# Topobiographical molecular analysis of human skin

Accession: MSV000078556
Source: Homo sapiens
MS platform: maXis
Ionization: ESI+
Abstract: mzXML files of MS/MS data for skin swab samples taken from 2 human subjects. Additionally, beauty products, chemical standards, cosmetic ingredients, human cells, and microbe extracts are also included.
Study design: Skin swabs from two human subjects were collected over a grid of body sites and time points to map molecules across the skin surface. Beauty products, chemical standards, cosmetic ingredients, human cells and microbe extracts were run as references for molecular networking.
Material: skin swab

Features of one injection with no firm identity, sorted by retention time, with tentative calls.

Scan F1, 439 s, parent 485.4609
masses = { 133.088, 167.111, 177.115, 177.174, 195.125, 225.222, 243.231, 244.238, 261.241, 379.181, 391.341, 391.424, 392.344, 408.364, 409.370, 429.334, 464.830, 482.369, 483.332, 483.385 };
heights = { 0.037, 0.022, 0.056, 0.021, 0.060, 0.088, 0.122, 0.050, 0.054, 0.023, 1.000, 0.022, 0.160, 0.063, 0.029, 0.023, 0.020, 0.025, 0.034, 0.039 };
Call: Best ion formula, uncertain: C30H61O4+. This scan alone may not settle the call. Some main peaks are unassigned, so the spectrum may be mixed.

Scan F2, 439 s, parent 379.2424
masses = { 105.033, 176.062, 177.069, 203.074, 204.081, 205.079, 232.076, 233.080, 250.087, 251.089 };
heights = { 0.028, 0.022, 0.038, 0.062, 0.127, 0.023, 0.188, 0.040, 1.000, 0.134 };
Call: Main product ions: 250.087 C16H12NO2+, 204.081 C15H10N+. Likely Octocrylene, CCCCC(CC)COC(=O)C(C#N)=C(c1ccccc1)c1ccccc1 (C24H27NO2, [M+NH4]+). Likely class: Benzene and substituted derivatives.
Candidates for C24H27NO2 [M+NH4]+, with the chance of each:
- Octocrylene, CCCCC(CC)COC(=O)C(C#N)=C(c1ccccc1)c1ccccc1: 0.78
- octan-2-yl 2-cyano-3,3-diphenylprop-2-enoate, CCCCCCC(C)OC(=O)C(C#N)=C(c1ccccc1)c1ccccc1: 0.04
- none of these: 0.18

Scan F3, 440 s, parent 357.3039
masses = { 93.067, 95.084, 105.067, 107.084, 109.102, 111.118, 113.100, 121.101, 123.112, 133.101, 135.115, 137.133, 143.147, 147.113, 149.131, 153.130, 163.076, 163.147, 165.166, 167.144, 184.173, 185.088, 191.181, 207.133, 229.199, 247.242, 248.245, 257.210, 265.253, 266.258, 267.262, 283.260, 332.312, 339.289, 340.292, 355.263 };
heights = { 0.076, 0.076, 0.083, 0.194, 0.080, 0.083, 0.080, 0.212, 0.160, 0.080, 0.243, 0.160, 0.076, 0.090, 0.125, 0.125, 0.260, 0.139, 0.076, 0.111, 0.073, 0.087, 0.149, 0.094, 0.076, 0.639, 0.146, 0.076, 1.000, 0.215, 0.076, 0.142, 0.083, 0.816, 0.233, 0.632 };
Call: A weak lead: MG 18:1, C21H40O4, [M+H]+.

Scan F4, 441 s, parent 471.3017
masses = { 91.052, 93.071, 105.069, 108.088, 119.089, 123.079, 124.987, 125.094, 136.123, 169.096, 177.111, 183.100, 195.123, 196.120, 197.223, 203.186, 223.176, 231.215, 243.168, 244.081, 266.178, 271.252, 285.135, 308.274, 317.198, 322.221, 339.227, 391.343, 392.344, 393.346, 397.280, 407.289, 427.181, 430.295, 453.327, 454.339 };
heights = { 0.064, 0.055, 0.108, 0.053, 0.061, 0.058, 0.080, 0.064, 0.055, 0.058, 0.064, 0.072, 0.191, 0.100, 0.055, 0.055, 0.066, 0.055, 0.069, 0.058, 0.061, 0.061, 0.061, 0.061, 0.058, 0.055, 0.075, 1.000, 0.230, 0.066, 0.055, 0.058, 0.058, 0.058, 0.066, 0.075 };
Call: Precursor loses SO3 to 391.343. [M+H]+ of C22H46O8S; a weak lead is CCCCCCCCCCCCCCOCCOCCOCCOCCOS(=O)(=O)O or something close to it. This scan alone may not settle the call.
Candidates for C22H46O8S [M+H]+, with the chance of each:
- CCCCCCCCCCCCCCOCCOCCOCCOCCOS(=O)(=O)O: 0.56
- none of these: 0.44

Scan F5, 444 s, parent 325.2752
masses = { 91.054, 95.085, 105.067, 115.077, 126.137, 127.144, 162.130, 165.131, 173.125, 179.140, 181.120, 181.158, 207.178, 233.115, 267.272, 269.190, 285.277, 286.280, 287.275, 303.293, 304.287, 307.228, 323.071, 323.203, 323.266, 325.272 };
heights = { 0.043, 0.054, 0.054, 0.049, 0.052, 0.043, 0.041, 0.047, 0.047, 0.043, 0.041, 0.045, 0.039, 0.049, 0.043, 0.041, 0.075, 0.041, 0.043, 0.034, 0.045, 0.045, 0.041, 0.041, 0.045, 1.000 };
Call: Best ion formula, uncertain: C20H37O3+. This scan alone may not settle the call.

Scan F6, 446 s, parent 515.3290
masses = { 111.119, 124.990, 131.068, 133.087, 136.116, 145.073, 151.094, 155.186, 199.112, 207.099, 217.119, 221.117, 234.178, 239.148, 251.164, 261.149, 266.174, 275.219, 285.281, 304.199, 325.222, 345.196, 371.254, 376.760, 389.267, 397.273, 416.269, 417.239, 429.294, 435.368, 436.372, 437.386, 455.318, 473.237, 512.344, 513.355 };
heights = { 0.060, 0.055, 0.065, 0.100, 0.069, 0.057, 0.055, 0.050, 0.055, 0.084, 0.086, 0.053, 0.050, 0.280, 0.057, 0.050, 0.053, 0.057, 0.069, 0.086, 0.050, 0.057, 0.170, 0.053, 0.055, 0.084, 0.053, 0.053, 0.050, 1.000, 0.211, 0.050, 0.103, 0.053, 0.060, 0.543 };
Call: Ion C24H51O9S+, likely [M+H]+ of C24H50O9S; structure open. This scan alone may not settle the call.
Candidates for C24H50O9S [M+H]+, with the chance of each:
- CCCCCCCCCCCCCCOCCOCCOCCOCCOCCOS(=O)(=O)O: 0.43
- none of these: 0.57

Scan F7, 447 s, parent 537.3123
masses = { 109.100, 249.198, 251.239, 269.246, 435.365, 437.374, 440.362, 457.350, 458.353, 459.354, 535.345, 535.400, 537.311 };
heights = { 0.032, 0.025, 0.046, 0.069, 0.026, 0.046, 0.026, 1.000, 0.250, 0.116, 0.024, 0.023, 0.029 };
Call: Fragments: 457.350 C24H50NaO6+, 269.246 C17H33O2+. Best ion formula, uncertain: C24H50NaO9S+. Likely class: Organic sulfuric acids and derivatives.
Candidates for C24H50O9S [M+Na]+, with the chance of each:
- CCCCCCCCCCCCCCOCCOCCOCCOCCOCCOS(=O)(=O)O: 0.30
- none of these: 0.70

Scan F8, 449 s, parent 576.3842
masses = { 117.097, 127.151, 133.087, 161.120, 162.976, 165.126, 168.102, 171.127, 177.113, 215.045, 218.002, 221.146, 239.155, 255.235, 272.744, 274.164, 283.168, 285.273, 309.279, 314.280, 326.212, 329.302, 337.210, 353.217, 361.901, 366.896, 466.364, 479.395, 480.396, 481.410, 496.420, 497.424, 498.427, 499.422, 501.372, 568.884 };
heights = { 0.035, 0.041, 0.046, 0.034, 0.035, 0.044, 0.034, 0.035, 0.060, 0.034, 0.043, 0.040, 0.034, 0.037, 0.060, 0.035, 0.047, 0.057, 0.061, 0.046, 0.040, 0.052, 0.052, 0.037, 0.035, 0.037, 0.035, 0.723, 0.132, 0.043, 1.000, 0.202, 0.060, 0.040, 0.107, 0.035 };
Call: Best ion formula, uncertain: C26H58NO10S+.

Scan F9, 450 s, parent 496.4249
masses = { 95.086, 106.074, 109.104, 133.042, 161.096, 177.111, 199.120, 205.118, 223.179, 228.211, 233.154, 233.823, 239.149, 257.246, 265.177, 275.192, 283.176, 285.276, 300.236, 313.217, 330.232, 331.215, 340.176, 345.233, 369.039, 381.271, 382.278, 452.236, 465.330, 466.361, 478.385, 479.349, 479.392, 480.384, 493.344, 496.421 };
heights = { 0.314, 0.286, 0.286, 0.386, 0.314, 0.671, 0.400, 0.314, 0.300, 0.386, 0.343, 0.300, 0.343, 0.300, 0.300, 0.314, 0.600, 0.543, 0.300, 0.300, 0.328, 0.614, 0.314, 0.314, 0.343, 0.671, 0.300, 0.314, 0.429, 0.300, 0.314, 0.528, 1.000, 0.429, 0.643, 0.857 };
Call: Best ion formula, uncertain: C26H58NO7+. This scan alone may not settle the call.

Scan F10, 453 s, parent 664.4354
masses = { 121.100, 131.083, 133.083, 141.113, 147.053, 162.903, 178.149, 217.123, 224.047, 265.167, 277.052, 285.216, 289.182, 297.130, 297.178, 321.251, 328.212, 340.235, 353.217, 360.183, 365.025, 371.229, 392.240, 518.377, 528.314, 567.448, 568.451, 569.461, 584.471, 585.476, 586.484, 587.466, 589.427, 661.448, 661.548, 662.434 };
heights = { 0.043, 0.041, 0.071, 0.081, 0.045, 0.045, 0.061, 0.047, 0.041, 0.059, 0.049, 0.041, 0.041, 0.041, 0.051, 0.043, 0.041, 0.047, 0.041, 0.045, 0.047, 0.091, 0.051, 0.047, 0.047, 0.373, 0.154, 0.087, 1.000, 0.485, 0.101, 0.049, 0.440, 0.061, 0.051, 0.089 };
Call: Best ion formula, uncertain: C30H66NO12S+.

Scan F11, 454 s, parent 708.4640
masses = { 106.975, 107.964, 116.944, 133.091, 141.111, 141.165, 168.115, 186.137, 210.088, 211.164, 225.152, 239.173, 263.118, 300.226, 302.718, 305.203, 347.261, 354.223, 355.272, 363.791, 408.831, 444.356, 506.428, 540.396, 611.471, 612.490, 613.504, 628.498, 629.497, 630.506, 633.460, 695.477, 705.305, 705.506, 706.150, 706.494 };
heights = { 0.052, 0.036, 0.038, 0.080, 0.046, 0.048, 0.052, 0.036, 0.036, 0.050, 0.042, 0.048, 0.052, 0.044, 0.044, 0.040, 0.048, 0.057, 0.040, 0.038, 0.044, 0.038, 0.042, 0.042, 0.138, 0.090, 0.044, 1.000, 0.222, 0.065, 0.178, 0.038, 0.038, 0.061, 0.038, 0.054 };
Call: Best ion formula, uncertain: C34H71KNO11+. Another ion of the same compound would help confirm this.

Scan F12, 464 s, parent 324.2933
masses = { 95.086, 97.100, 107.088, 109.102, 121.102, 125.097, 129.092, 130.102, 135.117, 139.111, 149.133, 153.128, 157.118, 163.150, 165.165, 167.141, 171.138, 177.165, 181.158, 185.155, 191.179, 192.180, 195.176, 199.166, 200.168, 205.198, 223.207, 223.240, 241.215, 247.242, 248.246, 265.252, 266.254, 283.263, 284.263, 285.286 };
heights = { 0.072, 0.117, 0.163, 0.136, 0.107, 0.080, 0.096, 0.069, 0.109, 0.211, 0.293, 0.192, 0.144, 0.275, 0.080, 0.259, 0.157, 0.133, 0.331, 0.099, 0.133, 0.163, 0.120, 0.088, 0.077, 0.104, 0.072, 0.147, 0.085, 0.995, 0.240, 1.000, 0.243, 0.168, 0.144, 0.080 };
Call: Peaks explained: 265.252 C18H33O+, 247.242 C18H31+, 181.158 C12H21O+, 167.141 C11H19O+, 149.133 C11H17+, 139.111 C9H15O+. Best ion formula, uncertain: C20H38NO2+.

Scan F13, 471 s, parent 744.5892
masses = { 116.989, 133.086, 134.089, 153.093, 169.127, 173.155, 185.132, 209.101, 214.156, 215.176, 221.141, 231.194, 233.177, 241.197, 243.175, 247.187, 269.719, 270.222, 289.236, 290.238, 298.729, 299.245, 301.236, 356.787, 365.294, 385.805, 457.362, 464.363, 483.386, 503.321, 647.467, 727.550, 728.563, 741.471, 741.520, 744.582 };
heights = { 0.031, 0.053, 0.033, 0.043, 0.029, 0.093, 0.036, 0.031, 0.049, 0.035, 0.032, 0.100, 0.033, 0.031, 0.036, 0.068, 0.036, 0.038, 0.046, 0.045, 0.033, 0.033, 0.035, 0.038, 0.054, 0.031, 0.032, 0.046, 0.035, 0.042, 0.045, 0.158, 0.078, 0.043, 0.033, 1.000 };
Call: Best ion formula, uncertain: C38H82NO12+. This scan alone may not settle the call.

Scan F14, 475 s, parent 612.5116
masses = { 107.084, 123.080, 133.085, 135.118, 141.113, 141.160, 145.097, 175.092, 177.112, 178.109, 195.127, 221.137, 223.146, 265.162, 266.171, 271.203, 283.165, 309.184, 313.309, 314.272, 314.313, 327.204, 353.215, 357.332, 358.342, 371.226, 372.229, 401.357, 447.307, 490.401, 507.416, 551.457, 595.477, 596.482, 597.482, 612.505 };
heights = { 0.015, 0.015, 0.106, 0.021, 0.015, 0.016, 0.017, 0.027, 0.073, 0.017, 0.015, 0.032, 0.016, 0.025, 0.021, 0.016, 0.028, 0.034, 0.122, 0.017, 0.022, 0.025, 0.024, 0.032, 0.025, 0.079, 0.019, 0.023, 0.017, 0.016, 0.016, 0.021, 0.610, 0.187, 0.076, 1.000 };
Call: [M+NH4]+ of C32H66O9; a weak lead is CCCCCCCCCCCCCCCCOCCOCCOCCOCCOCCOCCOCCOCCO or something close to it. Likely class: Organooxygen compounds.
Candidates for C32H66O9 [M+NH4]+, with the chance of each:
- CCCCCCCCCCCCCCCCOCCOCCOCCOCCOCCOCCOCCOCCO: 0.55
- none of these: 0.45

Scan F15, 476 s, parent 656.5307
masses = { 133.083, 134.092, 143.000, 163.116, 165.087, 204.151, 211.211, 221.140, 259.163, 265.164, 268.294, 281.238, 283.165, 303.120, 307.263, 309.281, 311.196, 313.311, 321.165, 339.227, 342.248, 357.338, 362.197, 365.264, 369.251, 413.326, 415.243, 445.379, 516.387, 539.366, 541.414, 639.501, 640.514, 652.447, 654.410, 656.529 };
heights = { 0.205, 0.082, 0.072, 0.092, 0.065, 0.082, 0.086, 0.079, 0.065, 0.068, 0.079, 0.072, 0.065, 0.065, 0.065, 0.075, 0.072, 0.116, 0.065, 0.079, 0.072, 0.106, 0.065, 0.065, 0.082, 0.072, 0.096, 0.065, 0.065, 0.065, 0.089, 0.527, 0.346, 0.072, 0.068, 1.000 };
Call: Precursor loses NH3 to 639.501. Best ion formula, uncertain: C34H74NO10+. This scan alone may not settle the call.

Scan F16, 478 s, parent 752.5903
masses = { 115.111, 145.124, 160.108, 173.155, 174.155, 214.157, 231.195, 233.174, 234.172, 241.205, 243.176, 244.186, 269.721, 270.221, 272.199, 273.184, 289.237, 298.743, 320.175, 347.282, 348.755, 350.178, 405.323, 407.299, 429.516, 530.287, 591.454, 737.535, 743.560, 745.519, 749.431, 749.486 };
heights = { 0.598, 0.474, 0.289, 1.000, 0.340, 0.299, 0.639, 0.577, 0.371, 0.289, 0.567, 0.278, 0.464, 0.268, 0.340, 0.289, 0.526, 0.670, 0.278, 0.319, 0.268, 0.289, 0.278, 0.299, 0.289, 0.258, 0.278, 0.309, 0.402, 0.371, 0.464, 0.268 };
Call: Best ion formula, uncertain: C40H82NO11+. Another ion of the same compound would help confirm this.
